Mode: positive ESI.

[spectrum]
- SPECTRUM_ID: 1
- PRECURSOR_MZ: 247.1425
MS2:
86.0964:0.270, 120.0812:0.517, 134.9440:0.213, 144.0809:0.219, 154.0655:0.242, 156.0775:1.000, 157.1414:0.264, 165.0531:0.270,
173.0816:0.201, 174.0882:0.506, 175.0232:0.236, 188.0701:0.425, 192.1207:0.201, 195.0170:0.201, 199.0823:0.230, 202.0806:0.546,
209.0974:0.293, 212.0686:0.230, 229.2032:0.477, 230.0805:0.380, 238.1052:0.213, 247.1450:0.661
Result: Mass differences fit C3H9NO2 to 156.0775. Fragments with one fitting formula: 86.0964 C5H12N+. Commonly read as 86.0964 (leucine or isoleucine immonium), though other structures fit. RT = 2.0 min

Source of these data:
Sample origin: Mus musculus
Instrument: maXis
Preparation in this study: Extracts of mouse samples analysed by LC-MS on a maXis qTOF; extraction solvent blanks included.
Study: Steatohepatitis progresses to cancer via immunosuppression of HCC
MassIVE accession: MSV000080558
